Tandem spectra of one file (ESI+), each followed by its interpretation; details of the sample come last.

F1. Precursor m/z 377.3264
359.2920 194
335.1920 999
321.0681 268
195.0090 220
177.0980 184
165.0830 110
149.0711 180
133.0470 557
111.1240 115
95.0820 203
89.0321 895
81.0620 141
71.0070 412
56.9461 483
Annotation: Composition C21H45O5+; not identified further. A better scan would help confirm this. Some main peaks are unassigned, so the spectrum may be mixed. Eluted at 983 s.

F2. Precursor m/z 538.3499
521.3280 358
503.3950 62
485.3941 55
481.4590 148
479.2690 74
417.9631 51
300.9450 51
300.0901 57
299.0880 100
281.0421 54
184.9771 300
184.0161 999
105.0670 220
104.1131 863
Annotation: Best ion formula, uncertain: C26H53NO8P+. A better scan would help confirm this. Eluted at 983 s.

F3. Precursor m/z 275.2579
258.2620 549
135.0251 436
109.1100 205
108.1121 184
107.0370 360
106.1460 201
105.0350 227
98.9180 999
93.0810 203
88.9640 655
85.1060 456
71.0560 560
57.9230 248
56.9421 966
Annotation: Composition C16H35O3+; not identified further. A better scan would help confirm this. Some main peaks are unassigned, so the spectrum may be mixed. Eluted at 983 s.

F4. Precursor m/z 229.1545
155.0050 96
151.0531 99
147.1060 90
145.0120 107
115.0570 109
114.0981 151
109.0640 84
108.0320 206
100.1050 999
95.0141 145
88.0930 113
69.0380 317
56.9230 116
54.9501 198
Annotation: Best ion formula, uncertain: C11H21N2O3+. A better scan would help confirm this. Some main peaks are unassigned, so the spectrum may be mixed. Eluted at 983 s.

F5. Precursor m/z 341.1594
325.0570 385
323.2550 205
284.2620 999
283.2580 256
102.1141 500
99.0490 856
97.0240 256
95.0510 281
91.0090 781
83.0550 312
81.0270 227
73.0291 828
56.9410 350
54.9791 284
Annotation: Formula: undetermined. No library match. Eluted at 983 s.

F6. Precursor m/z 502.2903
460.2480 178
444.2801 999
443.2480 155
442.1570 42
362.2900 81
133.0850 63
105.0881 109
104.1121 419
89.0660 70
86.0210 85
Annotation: Composition C23H46NNaO7P+; not identified further. A better scan would help confirm this. Some main peaks are unassigned, so the spectrum may be mixed. Eluted at 983 s.

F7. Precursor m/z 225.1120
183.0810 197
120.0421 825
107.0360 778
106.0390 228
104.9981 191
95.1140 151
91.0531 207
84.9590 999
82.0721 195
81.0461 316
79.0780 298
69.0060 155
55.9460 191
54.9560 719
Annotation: Composition C12H17O4+; not identified further. A better scan would help confirm this. Some main peaks are unassigned, so the spectrum may be mixed. Eluted at 983 s.

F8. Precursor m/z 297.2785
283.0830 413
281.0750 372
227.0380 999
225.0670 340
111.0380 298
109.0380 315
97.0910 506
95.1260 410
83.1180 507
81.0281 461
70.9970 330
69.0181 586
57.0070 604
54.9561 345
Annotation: Composition C19H37O2+; not identified further. A better scan would help confirm this. Some main peaks are unassigned, so the spectrum may be mixed. Eluted at 984 s.

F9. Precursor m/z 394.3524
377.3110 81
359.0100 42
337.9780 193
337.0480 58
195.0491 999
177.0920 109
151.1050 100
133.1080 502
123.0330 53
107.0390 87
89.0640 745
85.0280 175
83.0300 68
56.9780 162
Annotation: Composition C21H48NO5+; not identified further. A better scan would help confirm this. Some main peaks are unassigned, so the spectrum may be mixed. Eluted at 984 s.

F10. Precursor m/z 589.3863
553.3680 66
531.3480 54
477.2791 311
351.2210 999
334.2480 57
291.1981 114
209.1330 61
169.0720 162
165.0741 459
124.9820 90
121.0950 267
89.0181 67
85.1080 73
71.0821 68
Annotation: Best ion formula, uncertain: C31H58O8P+. A better scan would help confirm this. Eluted at 984 s.

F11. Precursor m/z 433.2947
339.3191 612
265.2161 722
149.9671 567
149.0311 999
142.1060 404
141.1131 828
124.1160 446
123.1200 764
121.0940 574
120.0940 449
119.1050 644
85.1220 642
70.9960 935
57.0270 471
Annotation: Best ion formula, uncertain: C26H41O5+. Some main peaks are unassigned, so the spectrum may be mixed. Eluted at 984 s.

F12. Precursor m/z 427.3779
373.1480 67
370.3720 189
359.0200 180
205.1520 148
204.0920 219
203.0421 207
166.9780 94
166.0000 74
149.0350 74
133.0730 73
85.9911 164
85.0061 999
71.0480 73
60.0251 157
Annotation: Composition C26H51O4+; not identified further. A better scan would help confirm this. Some main peaks are unassigned, so the spectrum may be mixed. Eluted at 984 s.

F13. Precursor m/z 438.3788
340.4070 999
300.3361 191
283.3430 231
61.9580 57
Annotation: Composition C23H52NO6+; not identified further. A better scan would help confirm this. Some main peaks are unassigned, so the spectrum may be mixed. Eluted at 985 s.

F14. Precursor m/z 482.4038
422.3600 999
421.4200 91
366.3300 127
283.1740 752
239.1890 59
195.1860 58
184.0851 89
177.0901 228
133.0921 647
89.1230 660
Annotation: Best ion formula, uncertain: C25H56NO7+. A better scan would help confirm this. Eluted at 985 s.

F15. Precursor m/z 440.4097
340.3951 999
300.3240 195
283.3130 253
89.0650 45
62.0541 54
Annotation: Composition C27H54NO3+; not identified further. A better scan would help confirm this. Eluted at 985 s.

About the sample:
Organism: Homo sapiens
Instrument: Orbitrap Eclipse
Sample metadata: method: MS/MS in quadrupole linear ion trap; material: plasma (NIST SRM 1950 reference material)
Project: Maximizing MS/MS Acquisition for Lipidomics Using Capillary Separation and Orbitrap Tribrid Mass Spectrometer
Tags: lipidomics, nanoLC, tribrid instrument
Accession: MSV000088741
